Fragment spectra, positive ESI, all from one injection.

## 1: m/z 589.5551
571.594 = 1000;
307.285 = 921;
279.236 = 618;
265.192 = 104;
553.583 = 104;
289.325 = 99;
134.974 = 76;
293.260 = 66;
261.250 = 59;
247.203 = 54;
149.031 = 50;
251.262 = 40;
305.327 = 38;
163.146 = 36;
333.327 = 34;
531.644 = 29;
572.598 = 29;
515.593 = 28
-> Composition C39H73O3+; not identified further. This scan alone may not settle the call. Some main peaks are unassigned, so the spectrum may be mixed. Elutes at 3638 s.

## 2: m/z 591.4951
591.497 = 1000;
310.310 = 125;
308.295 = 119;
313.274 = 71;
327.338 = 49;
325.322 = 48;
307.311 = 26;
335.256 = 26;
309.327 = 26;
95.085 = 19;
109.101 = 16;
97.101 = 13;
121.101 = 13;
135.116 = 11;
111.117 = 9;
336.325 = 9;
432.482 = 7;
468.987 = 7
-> Ion formula probably C35H68NaO5+. Elutes at 3668 s.

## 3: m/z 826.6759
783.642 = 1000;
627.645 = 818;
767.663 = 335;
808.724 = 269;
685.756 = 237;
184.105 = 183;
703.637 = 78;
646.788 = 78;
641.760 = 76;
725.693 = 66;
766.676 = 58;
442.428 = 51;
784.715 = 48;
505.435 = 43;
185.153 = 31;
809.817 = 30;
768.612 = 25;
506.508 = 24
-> Ion formula probably C48H92NO9+. This scan alone may not settle the call. Elutes at 3629 s.

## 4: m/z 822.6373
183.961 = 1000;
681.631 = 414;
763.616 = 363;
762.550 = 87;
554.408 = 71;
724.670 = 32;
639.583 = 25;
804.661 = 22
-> Ion formula probably C48H89NO7P+. This scan alone may not settle the call. Some main peaks are unassigned, so the spectrum may be mixed. Elutes at 3664 s.

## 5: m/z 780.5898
392.315 = 1000 = C24H42NO3+;
389.349 = 376;
762.646 = 121;
639.626 = 44;
294.329 = 22
-> Ion formula probably C45H83NO7P+. Elutes at 3633 s.

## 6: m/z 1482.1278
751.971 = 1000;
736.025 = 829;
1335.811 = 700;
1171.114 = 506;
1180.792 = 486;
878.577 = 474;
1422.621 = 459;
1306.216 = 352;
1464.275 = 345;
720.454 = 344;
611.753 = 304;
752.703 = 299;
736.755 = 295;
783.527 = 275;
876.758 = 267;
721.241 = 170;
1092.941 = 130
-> Ion formula probably C82H160N2NaO14P2+. Another ion of the same compound would help confirm this. Elutes at 3653 s.

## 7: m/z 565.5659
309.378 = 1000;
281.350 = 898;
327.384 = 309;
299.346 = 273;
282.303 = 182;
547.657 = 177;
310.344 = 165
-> Composition C36H73N2O2+; not identified further. This scan alone may not settle the call. Some main peaks are unassigned, so the spectrum may be mixed. Elutes at 3618 s.

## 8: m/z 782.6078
146.982 = 1000;
184.074 = 474 = C5H15NO4P+;
390.309 = 296;
391.312 = 208;
389.305 = 160 = C25H41O3+;
95.085 = 152 = C7H11+;
577.507 = 145 = C36H67NO4+•;
295.319 = 138;
294.316 = 118 = C20H40N+;
93.070 = 109 = C7H9+;
599.492 = 104 = C38H65NO4+•;
723.531 = 100 = C42H76O7P+;
121.101 = 93 = C9H13+;
109.101 = 91 = C8H13+;
135.117 = 83 = C10H15+;
107.085 = 78 = C8H11+;
393.296 = 73;
119.086 = 63 = C9H11+
-> Ion formula probably C45H85NO7P+. This scan alone may not settle the call. Elutes at 3614 s.

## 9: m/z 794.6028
146.982 = 1000 = C2H5NaO4P+;
184.074 = 878;
735.530 = 599 = C41H77NaO7P+;
307.300 = 271 = C21H39O+;
589.556 = 184;
611.538 = 178;
279.268 = 66 = C19H35O+;
95.085 = 63 = C7H11+;
121.101 = 58 = C9H13+;
135.117 = 55 = C10H15+;
109.101 = 52 = C8H13+;
794.603 = 43 = precursor;
97.101 = 41 = C7H13+;
97.065 = 35;
125.000 = 31;
93.070 = 27;
107.085 = 25;
123.117 = 25
-> A weak lead: PC O-36:2, C44H86NO7P, [M+Na]+. Elutes at 3658 s.

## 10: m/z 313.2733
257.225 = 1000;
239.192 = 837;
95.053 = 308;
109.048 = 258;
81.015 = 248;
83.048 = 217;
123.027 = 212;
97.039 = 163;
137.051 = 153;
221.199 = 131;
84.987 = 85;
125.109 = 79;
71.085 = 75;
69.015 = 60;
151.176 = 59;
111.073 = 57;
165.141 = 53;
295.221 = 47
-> Ion formula probably C19H37O3+. This scan alone may not settle the call. Elutes at 3664 s.

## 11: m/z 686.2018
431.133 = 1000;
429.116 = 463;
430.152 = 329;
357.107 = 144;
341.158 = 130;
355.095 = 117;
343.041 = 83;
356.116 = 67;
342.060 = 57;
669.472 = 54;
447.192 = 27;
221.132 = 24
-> Likely siloxane background ion. This scan alone may not settle the call. Elutes at 3677 s.

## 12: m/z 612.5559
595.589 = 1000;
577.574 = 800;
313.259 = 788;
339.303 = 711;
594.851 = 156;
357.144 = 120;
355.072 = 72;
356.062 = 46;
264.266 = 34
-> Ion formula probably C37H74NO5+. Some main peaks are unassigned, so the spectrum may be mixed. Elutes at 3673 s.

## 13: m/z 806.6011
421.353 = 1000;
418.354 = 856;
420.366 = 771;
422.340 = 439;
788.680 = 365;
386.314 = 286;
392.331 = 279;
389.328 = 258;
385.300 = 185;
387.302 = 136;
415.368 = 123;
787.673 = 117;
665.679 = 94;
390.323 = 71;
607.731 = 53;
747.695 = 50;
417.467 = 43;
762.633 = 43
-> Ion formula probably C47H85NO7P+. This scan alone may not settle the call. Elutes at 3640 s.

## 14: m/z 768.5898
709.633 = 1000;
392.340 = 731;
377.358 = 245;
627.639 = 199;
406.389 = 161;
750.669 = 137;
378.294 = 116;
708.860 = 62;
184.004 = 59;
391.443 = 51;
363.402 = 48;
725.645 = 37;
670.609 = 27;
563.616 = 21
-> Ion formula probably C44H83NO7P+. Some main peaks are unassigned, so the spectrum may be mixed. Elutes at 3668 s.

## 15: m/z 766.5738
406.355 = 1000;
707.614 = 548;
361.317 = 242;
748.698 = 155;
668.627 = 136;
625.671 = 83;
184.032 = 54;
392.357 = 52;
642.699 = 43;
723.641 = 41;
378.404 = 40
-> Ion formula probably C44H81NO7P+. Elutes at 3614 s.

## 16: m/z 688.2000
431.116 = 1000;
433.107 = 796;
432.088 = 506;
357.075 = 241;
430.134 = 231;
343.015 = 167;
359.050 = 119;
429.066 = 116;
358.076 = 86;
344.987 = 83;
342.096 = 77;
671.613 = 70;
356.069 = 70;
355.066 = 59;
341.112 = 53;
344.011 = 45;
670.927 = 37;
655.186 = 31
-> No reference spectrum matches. Tentative formulas, best first: C29H39NO16P+ (score 0.19, explains 91%). Elutes at 3678 s.

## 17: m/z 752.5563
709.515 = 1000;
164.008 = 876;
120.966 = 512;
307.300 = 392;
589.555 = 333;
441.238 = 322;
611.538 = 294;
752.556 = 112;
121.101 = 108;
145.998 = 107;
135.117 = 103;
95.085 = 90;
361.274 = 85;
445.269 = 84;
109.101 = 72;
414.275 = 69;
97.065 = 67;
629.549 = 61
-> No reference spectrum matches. Formula: undetermined. Neutral losses: C2H8NO4P to 611.538. Small ions: 135.117 C10H15+, 121.101 C9H13+, 109.101 C8H13+, 97.065 C6H9O+, 95.085 C7H11+. Elutes at 3648 s.

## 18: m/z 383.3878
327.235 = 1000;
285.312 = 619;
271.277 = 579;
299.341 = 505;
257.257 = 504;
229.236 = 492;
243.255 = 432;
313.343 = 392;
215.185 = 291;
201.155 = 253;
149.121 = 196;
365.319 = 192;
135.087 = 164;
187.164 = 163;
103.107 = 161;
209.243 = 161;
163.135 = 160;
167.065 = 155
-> Ion formula probably C25H51O2+. This scan alone may not settle the call. Some main peaks are unassigned, so the spectrum may be mixed. Elutes at 3592 s.

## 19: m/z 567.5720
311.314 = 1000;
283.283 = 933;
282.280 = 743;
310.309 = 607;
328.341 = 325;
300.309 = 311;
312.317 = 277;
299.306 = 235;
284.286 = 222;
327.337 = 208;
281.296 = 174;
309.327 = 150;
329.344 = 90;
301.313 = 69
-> Ion formula probably C36H73N2O2+. The selected precursor is its M+2 isotope peak. Elutes at 3621 s.

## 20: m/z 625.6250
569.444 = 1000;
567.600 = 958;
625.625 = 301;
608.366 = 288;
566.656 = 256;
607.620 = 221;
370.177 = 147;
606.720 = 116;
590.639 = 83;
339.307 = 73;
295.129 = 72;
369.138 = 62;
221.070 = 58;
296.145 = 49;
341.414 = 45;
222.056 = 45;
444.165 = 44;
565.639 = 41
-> Likely inorganic or metal-containing ion. This scan alone may not settle the call. Elutes at 3625 s.

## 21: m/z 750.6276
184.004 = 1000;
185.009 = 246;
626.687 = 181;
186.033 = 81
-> Ion formula probably C42H87NO7P+. The selected precursor is its M+2 isotope peak. Elutes at 3683 s.

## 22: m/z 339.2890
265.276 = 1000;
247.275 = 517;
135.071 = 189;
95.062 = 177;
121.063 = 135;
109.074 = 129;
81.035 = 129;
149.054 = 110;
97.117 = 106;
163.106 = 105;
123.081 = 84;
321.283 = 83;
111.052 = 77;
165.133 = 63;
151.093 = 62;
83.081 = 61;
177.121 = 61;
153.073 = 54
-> Composition C21H39O3+; not identified further. This scan alone may not settle the call. Elutes at 3682 s.

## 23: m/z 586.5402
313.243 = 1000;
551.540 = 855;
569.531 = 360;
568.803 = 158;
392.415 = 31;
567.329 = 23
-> Composition C35H72NO5+; not identified further. This scan alone may not settle the call. Some main peaks are unassigned, so the spectrum may be mixed. Elutes at 3662 s.

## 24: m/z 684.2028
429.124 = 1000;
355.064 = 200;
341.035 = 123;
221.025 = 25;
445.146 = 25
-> Likely siloxane background ion. This scan alone may not settle the call. Elutes at 3673 s.

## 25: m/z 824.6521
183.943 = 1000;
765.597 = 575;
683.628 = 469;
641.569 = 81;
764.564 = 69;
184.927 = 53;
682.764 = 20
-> Ion formula probably C48H91NO7P+. Elutes at 3650 s.

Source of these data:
Species: Homo sapiens
MS platform: LTQ Orbitrap Velos
Method: lipidomics, positive mode
Treatment: MERS-CoV delta16 mutant infection
Material: Calu-3 2B4 cells
Time: 18 hours
Title: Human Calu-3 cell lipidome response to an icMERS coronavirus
